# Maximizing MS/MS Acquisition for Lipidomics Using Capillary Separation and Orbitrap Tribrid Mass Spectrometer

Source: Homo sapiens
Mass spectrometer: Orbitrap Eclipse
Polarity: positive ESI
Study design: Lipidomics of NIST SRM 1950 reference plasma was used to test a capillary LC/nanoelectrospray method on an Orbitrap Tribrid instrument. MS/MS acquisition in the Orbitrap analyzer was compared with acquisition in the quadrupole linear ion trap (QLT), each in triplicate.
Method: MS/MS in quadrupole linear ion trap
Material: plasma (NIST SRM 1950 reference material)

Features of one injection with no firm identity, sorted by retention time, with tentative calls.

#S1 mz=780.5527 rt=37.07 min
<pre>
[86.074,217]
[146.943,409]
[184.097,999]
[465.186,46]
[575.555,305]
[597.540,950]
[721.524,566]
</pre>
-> Tentatively the lipid PC 36:5 (C44H78NO8P, [M+H]+). Confidence 0.58.
Peak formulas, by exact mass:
184.097 = C9H14NO3+
575.555 = C42H71+

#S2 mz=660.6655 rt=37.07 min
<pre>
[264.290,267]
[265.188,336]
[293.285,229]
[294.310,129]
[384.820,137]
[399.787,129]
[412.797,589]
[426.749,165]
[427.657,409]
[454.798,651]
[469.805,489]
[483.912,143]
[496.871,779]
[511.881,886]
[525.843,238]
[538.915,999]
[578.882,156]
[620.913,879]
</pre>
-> Ion formula C44H86NO2+; adduct and structure open. A better scan would help confirm this. Much of the strong signal is not assigned to this ion.

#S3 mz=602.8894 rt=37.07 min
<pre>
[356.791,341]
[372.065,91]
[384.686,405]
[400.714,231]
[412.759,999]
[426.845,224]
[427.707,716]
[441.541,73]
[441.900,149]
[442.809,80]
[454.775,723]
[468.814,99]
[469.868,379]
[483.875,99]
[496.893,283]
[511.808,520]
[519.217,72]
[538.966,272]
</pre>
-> Likely inorganic or metal-containing ion. Confidence 0.65.

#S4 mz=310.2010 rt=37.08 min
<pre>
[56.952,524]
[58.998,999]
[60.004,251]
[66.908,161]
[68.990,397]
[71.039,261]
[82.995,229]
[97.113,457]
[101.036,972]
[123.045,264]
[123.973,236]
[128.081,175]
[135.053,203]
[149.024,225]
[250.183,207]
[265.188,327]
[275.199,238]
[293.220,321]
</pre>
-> Best ion formula, uncertain: C17H28NO4+. A better scan would help confirm this. Much of the strong signal is not assigned to this ion.

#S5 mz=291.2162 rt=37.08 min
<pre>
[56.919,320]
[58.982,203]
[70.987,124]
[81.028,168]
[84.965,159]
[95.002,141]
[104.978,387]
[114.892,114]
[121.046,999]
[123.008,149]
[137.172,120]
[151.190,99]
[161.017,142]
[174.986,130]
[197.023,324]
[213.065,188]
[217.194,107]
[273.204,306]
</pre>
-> Mass differences fit H2O to 273.204. Formula: undetermined. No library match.

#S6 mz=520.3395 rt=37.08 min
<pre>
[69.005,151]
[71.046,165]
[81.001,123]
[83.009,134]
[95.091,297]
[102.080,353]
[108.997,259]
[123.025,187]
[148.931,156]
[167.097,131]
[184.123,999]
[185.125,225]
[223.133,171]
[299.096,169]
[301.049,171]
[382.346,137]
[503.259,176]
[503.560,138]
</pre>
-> Ion formula C26H51NO7P+; adduct and structure open. A better scan would help confirm this. Much of the strong signal is not assigned to this ion.

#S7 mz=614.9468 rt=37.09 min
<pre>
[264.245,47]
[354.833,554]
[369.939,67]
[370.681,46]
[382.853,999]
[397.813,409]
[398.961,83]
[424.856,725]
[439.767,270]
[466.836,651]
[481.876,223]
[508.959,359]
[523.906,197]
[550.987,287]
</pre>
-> Likely inorganic or metal-containing ion. Confidence 0.65.

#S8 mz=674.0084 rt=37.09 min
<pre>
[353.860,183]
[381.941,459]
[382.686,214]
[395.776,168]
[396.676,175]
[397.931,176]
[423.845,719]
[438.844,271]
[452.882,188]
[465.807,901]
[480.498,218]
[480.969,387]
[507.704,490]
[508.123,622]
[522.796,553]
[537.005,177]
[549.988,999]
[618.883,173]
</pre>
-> Likely inorganic or metal-containing ion. Confidence 0.65.

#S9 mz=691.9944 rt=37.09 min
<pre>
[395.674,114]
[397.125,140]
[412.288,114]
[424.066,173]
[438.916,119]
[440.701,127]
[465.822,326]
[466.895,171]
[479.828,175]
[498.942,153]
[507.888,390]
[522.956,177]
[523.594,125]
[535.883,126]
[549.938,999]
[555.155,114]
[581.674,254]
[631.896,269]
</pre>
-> Likely inorganic or metal-containing ion. Confidence 0.65.

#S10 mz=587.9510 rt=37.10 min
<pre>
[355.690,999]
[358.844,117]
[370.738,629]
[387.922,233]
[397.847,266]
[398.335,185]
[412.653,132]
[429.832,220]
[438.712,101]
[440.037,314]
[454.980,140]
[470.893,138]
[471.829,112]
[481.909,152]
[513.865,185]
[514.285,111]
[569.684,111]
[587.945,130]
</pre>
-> Likely inorganic or metal-containing ion. Confidence 0.65.

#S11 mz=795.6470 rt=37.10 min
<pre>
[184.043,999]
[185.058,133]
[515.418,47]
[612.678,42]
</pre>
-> Best ion formula, uncertain: C49H88NaO6+. Another ion of the same compound would help confirm this. Much of the strong signal is not assigned to this ion.

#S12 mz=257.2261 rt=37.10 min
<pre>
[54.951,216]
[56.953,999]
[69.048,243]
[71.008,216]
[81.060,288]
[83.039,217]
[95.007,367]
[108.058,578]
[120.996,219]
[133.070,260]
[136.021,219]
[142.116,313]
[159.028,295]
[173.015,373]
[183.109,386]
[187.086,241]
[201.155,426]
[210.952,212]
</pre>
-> Formula: undetermined. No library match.

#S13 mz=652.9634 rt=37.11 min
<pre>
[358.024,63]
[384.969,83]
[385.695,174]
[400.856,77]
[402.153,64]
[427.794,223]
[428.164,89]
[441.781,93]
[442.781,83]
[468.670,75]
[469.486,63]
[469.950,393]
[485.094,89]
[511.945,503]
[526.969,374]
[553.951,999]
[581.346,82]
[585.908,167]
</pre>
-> Likely inorganic or metal-containing ion. Confidence 0.65.

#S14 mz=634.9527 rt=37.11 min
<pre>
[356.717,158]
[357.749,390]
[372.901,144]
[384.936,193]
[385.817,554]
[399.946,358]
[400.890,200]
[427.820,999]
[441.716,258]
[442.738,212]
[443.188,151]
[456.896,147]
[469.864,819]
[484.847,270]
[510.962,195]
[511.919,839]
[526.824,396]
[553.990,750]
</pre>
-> Likely inorganic or metal-containing ion. Confidence 0.65.

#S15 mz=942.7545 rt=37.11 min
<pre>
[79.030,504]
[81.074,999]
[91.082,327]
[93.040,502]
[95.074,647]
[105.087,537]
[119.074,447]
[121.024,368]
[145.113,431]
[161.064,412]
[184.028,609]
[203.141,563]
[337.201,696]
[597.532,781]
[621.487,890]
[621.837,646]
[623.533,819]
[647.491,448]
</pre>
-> Best ion formula, uncertain: C61H100NO6+. Much of the strong signal is not assigned to this ion.

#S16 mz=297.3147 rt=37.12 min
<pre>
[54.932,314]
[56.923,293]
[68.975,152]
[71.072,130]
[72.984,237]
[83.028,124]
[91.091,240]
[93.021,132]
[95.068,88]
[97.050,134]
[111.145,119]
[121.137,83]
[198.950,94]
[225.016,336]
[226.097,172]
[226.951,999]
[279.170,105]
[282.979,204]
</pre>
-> Formula: undetermined. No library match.

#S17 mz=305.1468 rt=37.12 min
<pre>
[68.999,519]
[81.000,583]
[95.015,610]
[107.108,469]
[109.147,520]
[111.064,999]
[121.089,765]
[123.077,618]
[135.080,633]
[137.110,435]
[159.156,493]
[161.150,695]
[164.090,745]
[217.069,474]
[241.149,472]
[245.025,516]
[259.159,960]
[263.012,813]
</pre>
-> Best ion formula, uncertain: C14H22N2NaO4+. Another ion of the same compound would help confirm this. Much of the strong signal is not assigned to this ion.

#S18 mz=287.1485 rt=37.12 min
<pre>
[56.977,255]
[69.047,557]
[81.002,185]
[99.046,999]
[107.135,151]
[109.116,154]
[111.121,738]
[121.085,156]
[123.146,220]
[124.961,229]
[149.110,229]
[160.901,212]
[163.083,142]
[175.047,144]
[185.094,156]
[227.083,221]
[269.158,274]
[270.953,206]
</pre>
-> Formula: undetermined. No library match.

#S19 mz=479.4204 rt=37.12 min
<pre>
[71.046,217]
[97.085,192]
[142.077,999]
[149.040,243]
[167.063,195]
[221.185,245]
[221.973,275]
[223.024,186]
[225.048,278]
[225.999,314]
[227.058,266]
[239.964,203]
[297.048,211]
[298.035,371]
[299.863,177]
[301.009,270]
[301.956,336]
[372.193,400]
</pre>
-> Best ion formula, uncertain: C29H55N2O3+. Much of the strong signal is not assigned to this ion.

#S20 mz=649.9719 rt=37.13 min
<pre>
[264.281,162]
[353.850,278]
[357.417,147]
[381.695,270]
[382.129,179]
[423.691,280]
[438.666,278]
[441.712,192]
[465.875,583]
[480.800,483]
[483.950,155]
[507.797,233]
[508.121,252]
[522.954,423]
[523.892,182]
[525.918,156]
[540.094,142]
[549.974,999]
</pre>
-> Likely inorganic or metal-containing ion. Confidence 0.65.

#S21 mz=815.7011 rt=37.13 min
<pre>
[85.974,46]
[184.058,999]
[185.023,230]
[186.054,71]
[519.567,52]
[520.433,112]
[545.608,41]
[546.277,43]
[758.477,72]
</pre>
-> Best ion formula, uncertain: C47H96N2O6P+. Much of the strong signal is not assigned to this ion.

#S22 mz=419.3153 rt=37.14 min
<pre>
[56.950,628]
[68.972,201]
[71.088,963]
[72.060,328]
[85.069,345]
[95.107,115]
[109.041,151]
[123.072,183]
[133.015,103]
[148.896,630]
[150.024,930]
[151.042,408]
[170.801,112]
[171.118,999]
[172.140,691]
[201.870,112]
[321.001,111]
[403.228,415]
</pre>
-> Best ion formula, uncertain: C26H43O4+. Much of the strong signal is not assigned to this ion.

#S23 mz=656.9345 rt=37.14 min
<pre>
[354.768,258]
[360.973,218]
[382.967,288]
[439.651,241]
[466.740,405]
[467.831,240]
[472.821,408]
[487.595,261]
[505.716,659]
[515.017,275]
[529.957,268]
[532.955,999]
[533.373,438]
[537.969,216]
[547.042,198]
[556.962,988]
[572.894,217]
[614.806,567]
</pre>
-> Likely inorganic or metal-containing ion. Confidence 0.65.

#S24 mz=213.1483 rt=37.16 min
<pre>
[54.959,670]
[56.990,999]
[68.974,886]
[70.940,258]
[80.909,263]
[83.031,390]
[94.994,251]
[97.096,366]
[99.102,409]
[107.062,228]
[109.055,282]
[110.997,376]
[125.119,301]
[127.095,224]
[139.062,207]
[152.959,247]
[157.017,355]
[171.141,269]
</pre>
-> Ion formula C12H21O3+; adduct and structure open. A better scan would help confirm this. Much of the strong signal is not assigned to this ion.

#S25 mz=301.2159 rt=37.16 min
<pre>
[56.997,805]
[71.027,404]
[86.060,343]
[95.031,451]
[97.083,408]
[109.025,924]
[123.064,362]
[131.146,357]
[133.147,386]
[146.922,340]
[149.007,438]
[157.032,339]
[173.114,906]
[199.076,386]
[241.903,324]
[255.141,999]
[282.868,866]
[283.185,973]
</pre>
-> Formula: undetermined. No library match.
